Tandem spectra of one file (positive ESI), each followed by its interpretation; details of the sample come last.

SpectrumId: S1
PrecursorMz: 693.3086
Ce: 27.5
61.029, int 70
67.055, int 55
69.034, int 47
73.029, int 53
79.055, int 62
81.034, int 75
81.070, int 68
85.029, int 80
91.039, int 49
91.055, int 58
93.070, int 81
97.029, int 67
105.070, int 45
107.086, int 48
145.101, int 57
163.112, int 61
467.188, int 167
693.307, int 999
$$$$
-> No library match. Tentative formulas, best first: C33H50NaO14+ 0.27. Fragments with one fitting formula: 145.101 C11H13+, 107.086 C8H11+, 105.070 C8H9+, 97.029 C5H5O2+, 93.070 C7H9+, 91.055 C7H7+, 91.039 C3H7O3+, 85.029 C4H5O2+, 81.070 C6H9+, 81.034 C5H5O+, 79.055 C6H7+, 73.029 C3H5O2+, 69.034 C4H5O+. Commonly read as 91.055 (benzyl or tropylium), though other structures fit.

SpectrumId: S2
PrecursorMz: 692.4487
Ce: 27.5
60.082, int 74 "C3H10N+"
67.055, int 22
71.073, int 31
79.054, int 23
81.070, int 34
86.097, int 471 "C5H12N+"
92.090, int 38
93.070, int 21
98.984, int 35
104.107, int 36
125.000, int 305 "C2H6O4P+"
184.073, int 999 "C5H15NO4P+"
692.448, int 100 "C35H67NO10P+ (precursor)"
$$$$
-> Best ion formula, uncertain: C35H67NO10P+.

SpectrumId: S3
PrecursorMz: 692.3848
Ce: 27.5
67.055, int 316 "C5H7+"
79.055, int 358 "C6H7+"
81.034, int 999 "C5H5O+"
81.070, int 388 "C6H9+"
83.086, int 355 "C6H11+"
85.029, int 441 "C4H5O2+"
91.055, int 437 "C7H7+"
95.049, int 462 "C6H7O+"
105.070, int 327 "C8H9+"
119.086, int 283 "C9H11+"
184.073, int 277 "C9H12O4+•"
193.122, int 648 "C12H17O2+"
211.133, int 587 "C12H19O3+"
267.159, int 304 "C15H23O4+"
285.169, int 507 "C15H25O5+"
459.273, int 327
477.284, int 343
495.294, int 939 "C27H43O8+"
$$$$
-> A weak lead: MGDG 24:4;O4, C33H54O14, [M+NH4]+. (p = 0.56).

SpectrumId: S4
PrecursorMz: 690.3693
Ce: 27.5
55.055, int 242 "C4H7+"
67.055, int 326 "C5H7+"
79.055, int 257 "C6H7+"
81.070, int 837 "C6H9+"
91.055, int 311 "C7H7+"
93.070, int 375 "C7H9+"
95.086, int 289 "C7H11+"
105.070, int 410 "C8H9+"
107.086, int 309 "C8H11+"
119.086, int 351 "C9H11+"
121.101, int 214 "C9H13+"
123.117, int 249 "C9H15+"
147.117, int 623 "C11H15+"
163.112, int 225 "C11H15O+"
267.158, int 599 "C15H23O4+"
283.154, int 678 "C15H23O5+"
285.169, int 355 "C15H25O5+"
493.279, int 999 "C27H41O8+"
$$$$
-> A weak lead: MGDG 24:5;O4, C33H52O14, [M+NH4]+. (p = 0.50).

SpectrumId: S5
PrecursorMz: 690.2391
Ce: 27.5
53.039, int 31
69.034, int 65 "C4H5O+"
79.055, int 65 "C6H7+"
81.034, int 169 "C5H5O+"
85.029, int 80 "C4H5O2+"
91.055, int 145 "C7H7+"
95.049, int 66 "C6H7O+"
97.029, int 92 "C5H5O2+"
99.044, int 26
105.034, int 999 "C7H5O+"
109.029, int 96 "C6H5O2+"
123.044, int 89 "C7H7O2+"
127.039, int 62 "C6H7O3+"
249.075, int 197 "C13H13O5+"
267.086, int 176 "C13H15O6+"
493.278, int 27
$$$$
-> [M+NH4]+ of C33H36O15; a weak lead is O=C(OCC1OC(Oc2ccccc2C(=O)OCc2ccccc2OC2OC(CO)C(O)C(O)C2O)C(O)C(O)C1O)c1ccccc1 or something close to it. (p = 0.52).

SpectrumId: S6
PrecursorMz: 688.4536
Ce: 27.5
60.081, int 98 "C3H10N+"
71.074, int 20
86.097, int 520 "C5H12N+"
98.984, int 44 "H4O4P+"
104.107, int 34
125.000, int 357 "C2H6O4P+"
184.073, int 999 "C5H15NO4P+"
688.452, int 57 "C36H67NO9P+ (precursor)"
$$$$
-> Best ion formula, uncertain: C36H67NO9P+. Class: Glycerophospholipids. (p = 0.88).

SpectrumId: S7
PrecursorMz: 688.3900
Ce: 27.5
67.055, int 555 "C5H7+"
79.055, int 811 "C6H7+"
81.034, int 704 "C5H5O+"
81.070, int 557 "C6H9+"
83.050, int 286 "C5H7O+"
91.055, int 730 "C7H7+"
93.070, int 659 "C7H9+"
95.049, int 428 "C6H7O+"
95.086, int 305 "C7H11+"
105.070, int 554 "C8H9+"
119.086, int 419 "C9H11+"
147.117, int 394 "C11H15+"
193.122, int 324 "C12H17O2+"
211.133, int 280 "C12H19O3+"
281.174, int 415 "C16H25O4+"
285.169, int 290 "C15H25O5+"
473.289, int 999
491.300, int 724 "C28H43O7+"
$$$$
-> C34H58NO13+; most likely C34H54O13 as [M+NH4]+. No structure assigned. (p = 0.88).

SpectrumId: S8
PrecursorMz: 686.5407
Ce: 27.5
55.055, int 65 "C4H7+"
57.071, int 612 "C4H9+"
67.055, int 84 "C5H7+"
69.070, int 67 "C5H9+"
71.086, int 403 "C5H11+"
73.065, int 61 "C4H9O+"
81.070, int 75 "C6H9+"
83.086, int 64 "C6H11+"
85.102, int 339 "C6H13+"
87.044, int 61 "C4H7O2+"
89.060, int 999 "C4H9O2+"
92.090, int 347
133.086, int 470 "C6H13O3+"
177.112, int 155 "C8H17O4+"
299.294, int 54 "C19H39O2+"
646.248, int 47
669.506, int 212
686.543, int 66 "C35H76NO11+ (precursor)"
$$$$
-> [M+NH4]+ of C35H72O11; a weak lead is CCCCCCCCCCCCCCCOCCOCCOCCOCCOCCOCCOCCOCCOCCOCCO or something close to it. Class: Organooxygen compounds. (p = 0.52).
Ranked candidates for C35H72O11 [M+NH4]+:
  0.40 CCCCCCCCCCCCCCCOCCOCCOCCOCCOCCOCCOCCOCCOCCOCCO
  0.60 none of these

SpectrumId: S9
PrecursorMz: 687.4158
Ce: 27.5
55.055, int 164 "C4H7+"
67.055, int 230 "C5H7+"
69.071, int 495 "C5H9+"
81.070, int 999 "C6H9+"
83.086, int 166 "C6H11+"
85.065, int 207 "C5H9O+"
93.070, int 291 "C7H9+"
95.086, int 748 "C7H11+"
107.086, int 316 "C8H11+"
109.101, int 362 "C8H13+"
111.081, int 222 "C7H11O+"
121.101, int 181 "C9H13+"
123.117, int 317 "C9H15+"
137.132, int 226 "C10H17+"
149.132, int 254 "C11H17+"
291.268, int 138 "C20H35O+"
309.278, int 375 "C20H37O2+"
345.299, int 209 "C20H41O4+"
$$$$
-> Best ion formula, uncertain: C32H63O15+. (p = 0.81).

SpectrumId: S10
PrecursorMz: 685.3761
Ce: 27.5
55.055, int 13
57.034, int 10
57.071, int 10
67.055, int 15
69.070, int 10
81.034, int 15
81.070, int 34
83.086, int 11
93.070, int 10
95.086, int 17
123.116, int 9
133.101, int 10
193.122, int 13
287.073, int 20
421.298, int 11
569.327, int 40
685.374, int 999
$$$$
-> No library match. No formula scored well. Fragments with one fitting formula: 123.116 C9H15+, 95.086 C7H11+, 93.070 C7H9+, 83.086 C6H11+, 81.070 C6H9+, 81.034 C5H5O+, 69.070 C5H9+, 57.071 C4H9+, 57.034 C3H5O+.

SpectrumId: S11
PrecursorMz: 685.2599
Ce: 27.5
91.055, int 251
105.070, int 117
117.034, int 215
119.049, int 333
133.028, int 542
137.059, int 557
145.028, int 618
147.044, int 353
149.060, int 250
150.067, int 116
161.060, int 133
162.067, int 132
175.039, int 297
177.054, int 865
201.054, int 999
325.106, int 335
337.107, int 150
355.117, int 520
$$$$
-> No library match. Tentative formulas, best first: C34H41N2O13+ 0.20. Fragments with one fitting formula: 105.070 C8H9+, 91.055 C7H7+. Commonly read as 91.055 (benzyl or tropylium), though other structures fit.

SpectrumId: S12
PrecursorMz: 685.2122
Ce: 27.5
53.039, int 37
69.034, int 55 "C4H5O+"
79.055, int 54 "C6H7+"
81.034, int 108 "C5H5O+"
85.029, int 73 "C4H5O2+"
95.049, int 62 "C6H7O+"
97.029, int 48 "C5H5O2+"
105.034, int 999 "C7H5O+"
109.029, int 69 "C6H5O2+"
123.044, int 82 "C7H7O2+"
127.039, int 45 "C6H7O3+"
231.065, int 32
249.075, int 102
267.086, int 118 "C13H15O6+"
$$$$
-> Best ion formula, uncertain: C34H37O15+. (p = 0.70).

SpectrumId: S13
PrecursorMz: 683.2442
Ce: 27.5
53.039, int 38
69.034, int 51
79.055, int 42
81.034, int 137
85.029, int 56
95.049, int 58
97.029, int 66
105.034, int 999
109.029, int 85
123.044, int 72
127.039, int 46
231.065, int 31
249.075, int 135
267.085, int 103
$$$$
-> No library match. No formula scored well. Fragments with one fitting formula: 123.044 C7H7O2+, 109.029 C6H5O2+, 97.029 C5H5O2+, 95.049 C6H7O+, 85.029 C4H5O2+, 81.034 C5H5O+, 69.034 C4H5O+.

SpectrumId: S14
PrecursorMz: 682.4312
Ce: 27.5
89.039, int 89 "C7H5+"
95.086, int 41 "C7H11+"
105.070, int 26
107.086, int 42 "C8H11+"
117.034, int 323 "C8H5O+"
119.086, int 48 "C9H11+"
121.101, int 25
133.101, int 29
145.028, int 857 "C9H5O2+"
145.101, int 31
149.060, int 131 "C9H9O2+"
159.117, int 30
177.054, int 999 "C10H9O3+"
187.148, int 29
407.330, int 29
471.346, int 44 "C30H47O4+"
641.382, int 31
647.393, int 43 "C40H55O7+"
$$$$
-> [M+NH4]+ of C40H56O8; a weak lead is COc1cc(C=CC(=O)OCC2(C)C(O)C(O)CC3(C)C2CCC2(C)C3CC=C3C4C(C)C(C)CCC4(C(=O)O)CCC32C)ccc1O or something close to it. Class: Prenol lipids. (p = 0.50).

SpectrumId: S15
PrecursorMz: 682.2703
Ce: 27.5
69.034, int 21
81.034, int 50 "C5H5O+"
85.029, int 24
89.039, int 38
109.029, int 23
117.034, int 172 "C8H5O+"
145.028, int 650 "C9H5O2+"
149.060, int 72 "C9H9O2+"
177.054, int 999 "C10H9O3+"
321.096, int 34
339.107, int 71 "C16H19O8+"
$$$$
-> C32H44NO15+; most likely C32H40O15 as [M+NH4]+. No structure assigned. (p = 0.81).

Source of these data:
Source given for the study: Prunus persica
MS platform: Q Exactive
Dataset: Reference metabolome of Prunus persica, several tissues, redundant spectra removed
